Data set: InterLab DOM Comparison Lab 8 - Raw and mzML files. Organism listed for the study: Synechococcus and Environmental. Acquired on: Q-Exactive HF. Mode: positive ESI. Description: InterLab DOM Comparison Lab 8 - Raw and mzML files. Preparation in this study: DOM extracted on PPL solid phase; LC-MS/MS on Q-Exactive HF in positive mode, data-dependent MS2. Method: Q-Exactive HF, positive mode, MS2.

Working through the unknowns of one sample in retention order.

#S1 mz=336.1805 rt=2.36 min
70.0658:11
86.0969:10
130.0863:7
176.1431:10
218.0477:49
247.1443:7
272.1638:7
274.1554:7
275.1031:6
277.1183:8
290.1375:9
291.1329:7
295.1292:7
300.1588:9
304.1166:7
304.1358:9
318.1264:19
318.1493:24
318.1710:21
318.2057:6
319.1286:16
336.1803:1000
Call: Mass differences fit H2O to 318.1710. Best ion formula, uncertain: C18H26NO5+.

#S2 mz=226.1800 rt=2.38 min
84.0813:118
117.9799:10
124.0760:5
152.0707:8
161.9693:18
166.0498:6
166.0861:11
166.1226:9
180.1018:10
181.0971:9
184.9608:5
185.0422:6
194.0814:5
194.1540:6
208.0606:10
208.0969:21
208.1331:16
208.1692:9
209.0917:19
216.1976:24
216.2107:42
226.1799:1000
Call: Best ion formula, uncertain: C13H24NO2+.

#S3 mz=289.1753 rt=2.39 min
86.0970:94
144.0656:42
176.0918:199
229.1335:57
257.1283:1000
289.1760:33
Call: Best ion formula, uncertain: C13H25N2O5+. The call may need more than this one scan.

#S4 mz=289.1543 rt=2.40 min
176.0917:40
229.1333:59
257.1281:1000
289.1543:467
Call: Mass differences fit CH4O to 257.1281. Main product ions: 257.1281 C15H17N2O2+, 229.1333 C14H17N2O+. Tentatively COC(=O)c1ccc(C)cc1C1=NC(C)(C(C)C)C(=O)N1 (C16H20N2O3, [M+H]+).
Structure candidates for C16H20N2O3 [M+H]+, most likely first: COC(=O)c1ccc(C)cc1C1=NC(C)(C(C)C)C(=O)N1 (62%); Imazamethabenz methyl (meta), COC(=O)c1cc(C)ccc1C1=NC(C)(C(C)C)C(=O)N1 (16%); Rollipyrrole, C=CC1=C(C)C(=O)NC1(C=C1NC(=O)C(CC)=C1C)OC (6%); CCC1=C(C)C(=O)NC1=Cc1[nH]c(C)c(C(=O)OC)c1C (4%); none of these (12%)

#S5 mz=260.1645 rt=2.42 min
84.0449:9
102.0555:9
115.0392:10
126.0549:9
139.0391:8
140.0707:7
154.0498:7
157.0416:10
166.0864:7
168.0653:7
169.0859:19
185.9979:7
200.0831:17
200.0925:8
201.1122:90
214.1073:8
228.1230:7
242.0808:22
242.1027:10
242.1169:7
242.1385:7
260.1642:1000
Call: Best ion formula, uncertain: C16H22NO2+.

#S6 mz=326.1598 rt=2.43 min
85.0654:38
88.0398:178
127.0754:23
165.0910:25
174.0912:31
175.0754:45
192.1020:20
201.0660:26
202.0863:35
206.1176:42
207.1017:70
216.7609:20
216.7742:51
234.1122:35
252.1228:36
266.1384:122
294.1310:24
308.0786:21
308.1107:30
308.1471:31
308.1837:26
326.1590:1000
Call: Mass differences fit C2H4O2 to 266.1384. Fragment formulas: 266.1384 C14H20NO4+, 207.1017 C12H15O3+, 88.0398 C3H6NO2+. Likely formula C16H23NO6 ([M+H]+, ion C16H24NO6+). Class: Carboxylic acids and derivatives.

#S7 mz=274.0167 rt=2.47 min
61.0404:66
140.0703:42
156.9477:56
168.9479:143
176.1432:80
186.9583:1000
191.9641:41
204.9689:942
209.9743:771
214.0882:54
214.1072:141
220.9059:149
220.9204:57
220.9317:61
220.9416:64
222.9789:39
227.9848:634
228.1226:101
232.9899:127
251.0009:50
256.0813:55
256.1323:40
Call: Reads as inorganic or metal-containing ion.

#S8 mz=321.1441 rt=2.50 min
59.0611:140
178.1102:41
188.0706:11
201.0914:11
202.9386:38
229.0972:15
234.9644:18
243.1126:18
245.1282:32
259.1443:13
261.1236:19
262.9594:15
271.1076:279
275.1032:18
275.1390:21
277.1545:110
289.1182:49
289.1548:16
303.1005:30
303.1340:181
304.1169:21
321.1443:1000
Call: Mass differences fit H2O to 303.1340, CH4O to 289.1182, CO2 to 277.1545. Main product ions: 303.1340 C16H19N2O4+, 289.1182 C15H17N2O4+, 277.1545 C15H21N2O3+, 271.1076 C15H15N2O3+, 245.1282 C14H17N2O2+, 59.0611 C2H7N2+. Likely formula C16H20N2O5 ([M+H]+, ion C16H21N2O5+).

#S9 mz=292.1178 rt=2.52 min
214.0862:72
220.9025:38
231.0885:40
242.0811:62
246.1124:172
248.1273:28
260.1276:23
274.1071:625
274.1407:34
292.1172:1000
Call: Mass differences fit H2O to 274.1071, CH2O2 to 246.1124. Likely formula C15H17NO5 ([M+H]+, ion C15H18NO5+).

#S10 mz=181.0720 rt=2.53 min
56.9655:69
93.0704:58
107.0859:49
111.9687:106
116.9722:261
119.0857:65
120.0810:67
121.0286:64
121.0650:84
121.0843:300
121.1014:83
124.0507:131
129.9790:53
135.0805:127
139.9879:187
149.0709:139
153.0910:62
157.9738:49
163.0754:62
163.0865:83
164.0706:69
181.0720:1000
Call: Best ion formula, uncertain: C7H9N4O2+. The call may need more than this one scan.

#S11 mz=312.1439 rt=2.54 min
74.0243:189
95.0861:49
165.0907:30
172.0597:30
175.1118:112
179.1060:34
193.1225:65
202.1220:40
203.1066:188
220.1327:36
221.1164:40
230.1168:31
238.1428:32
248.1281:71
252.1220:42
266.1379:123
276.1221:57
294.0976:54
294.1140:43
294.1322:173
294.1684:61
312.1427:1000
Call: Mass differences fit CH2O2 + H2O to 248.1281. Fragments with one fitting formula: 95.0861 C7H11+, 74.0243 C2H4NO2+.

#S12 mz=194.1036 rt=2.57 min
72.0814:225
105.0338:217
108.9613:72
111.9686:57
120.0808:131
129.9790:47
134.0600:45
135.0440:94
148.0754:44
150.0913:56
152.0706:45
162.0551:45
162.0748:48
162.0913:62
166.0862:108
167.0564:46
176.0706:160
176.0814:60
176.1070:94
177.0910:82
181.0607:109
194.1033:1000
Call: Best ion formula, uncertain: C8H12N5O+. The call may need more than this one scan.

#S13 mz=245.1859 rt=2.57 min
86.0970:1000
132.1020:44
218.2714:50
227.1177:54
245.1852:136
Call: [M+H]+ of C12H24N2O3; a weak lead is H-Leu-Ile-OH, CCC(C)C(NC(=O)C(N)CC(C)C)C(=O)O or something close to it.
Structure candidates for C12H24N2O3 [M+H]+, most likely first: Isoleucylisoleucine, CCC(C)C(N)C(=O)NC(C(=O)O)C(C)CC (6%); Leucylleucine, CC(C)CC(N)C(=O)NC(CC(C)C)C(=O)O (5%); H-Leu-Ile-OH, CCC(C)C(NC(=O)C(N)CC(C)C)C(=O)O (5%); H-Ile-Leu-OH, CCC(C)C(N)C(=O)NC(CC(C)C)C(=O)O (4%); none of these (80%)

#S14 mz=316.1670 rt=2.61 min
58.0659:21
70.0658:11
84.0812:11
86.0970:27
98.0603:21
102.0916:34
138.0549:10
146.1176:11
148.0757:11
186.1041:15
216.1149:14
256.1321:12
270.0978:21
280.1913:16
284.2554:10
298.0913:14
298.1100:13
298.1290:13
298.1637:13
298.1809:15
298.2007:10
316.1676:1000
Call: Mass differences fit HCl to 280.1913. Fragments with one fitting formula: 146.1176 C7H16NO2+, 102.0916 C5H12NO+, 98.0603 C5H8NO+, 86.0970 C5H12N+, 84.0812 C5H10N+.

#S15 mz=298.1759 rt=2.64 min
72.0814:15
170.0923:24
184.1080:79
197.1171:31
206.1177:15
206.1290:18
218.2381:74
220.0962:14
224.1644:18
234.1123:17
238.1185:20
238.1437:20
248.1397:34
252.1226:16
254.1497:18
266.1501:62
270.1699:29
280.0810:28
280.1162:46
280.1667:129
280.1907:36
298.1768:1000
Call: Mass differences fit H2O to 280.1667, CH4O to 266.1501. Best ion formula, uncertain: C14H24N3O4+.

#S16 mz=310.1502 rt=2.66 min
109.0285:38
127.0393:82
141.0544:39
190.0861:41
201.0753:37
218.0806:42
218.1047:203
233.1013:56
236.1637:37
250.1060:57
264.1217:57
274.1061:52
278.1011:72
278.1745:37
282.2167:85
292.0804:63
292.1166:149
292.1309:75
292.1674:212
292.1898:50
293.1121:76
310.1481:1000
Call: Fragments with one fitting formula: 109.0285 C6H5O2+.

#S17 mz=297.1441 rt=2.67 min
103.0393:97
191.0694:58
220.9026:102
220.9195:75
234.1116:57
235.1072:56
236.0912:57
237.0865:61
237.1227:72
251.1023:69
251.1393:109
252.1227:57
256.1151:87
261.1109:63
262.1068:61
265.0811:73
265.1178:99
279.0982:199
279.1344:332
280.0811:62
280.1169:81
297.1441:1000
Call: Mass differences fit H2O to 279.1344, CH4O to 265.1178, CH2O2 to 251.1393, C2H4O2 to 237.1227. Fragments: 279.1344 C14H19N2O4+, 251.1393 C13H19N2O3+, 251.1023 C12H15N2O4+, 103.0393 C4H7O3+. Likely formula C14H20N2O5 ([M+H]+, ion C14H21N2O5+).

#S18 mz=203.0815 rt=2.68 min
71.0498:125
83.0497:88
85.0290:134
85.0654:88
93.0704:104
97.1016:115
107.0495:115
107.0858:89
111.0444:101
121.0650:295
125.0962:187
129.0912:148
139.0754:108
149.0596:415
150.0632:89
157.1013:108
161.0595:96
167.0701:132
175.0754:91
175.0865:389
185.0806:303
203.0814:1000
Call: Mass differences fit CO to 175.0865. Fragments with one fitting formula: 125.0962 C8H13O+, 121.0650 C8H9O+, 107.0495 C7H7O+, 93.0704 C7H9+, 85.0290 C4H5O2+.

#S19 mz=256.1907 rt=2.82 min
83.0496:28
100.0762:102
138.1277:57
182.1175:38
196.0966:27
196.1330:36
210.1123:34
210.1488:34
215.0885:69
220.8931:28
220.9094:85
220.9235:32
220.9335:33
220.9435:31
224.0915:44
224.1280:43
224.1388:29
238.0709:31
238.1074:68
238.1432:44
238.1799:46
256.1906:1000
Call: Mass differences fit H2O to 238.1799, C2H6O to 210.1488. Likely formula C14H25NO3 ([M+H]+, ion C14H26NO3+).

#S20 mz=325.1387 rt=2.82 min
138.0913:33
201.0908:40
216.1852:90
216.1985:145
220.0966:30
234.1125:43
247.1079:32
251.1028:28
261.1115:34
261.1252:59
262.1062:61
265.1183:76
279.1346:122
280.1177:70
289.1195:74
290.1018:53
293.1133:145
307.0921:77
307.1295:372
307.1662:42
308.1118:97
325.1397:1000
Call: Mass differences fit H2O to 307.1295, CH4O to 293.1133, CH2O2 to 279.1346, C2H4O2 to 265.1183. Best ion formula, uncertain: C15H21N2O6+.

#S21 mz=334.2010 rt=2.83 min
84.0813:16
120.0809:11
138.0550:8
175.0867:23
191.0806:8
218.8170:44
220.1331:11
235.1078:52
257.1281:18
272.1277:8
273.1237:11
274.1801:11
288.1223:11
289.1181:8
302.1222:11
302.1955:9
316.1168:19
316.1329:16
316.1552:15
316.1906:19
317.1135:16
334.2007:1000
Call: Mass differences fit H2O to 316.1906, C2H4O2 to 274.1801. Best ion formula, uncertain: C19H28NO4+.

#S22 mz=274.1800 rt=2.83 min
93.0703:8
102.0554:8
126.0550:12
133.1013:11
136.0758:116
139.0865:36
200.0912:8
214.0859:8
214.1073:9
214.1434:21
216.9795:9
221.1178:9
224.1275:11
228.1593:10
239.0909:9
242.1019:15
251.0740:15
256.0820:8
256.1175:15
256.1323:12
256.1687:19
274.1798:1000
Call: Likely formula C17H23NO2 ([M+H]+, ion C17H24NO2+).
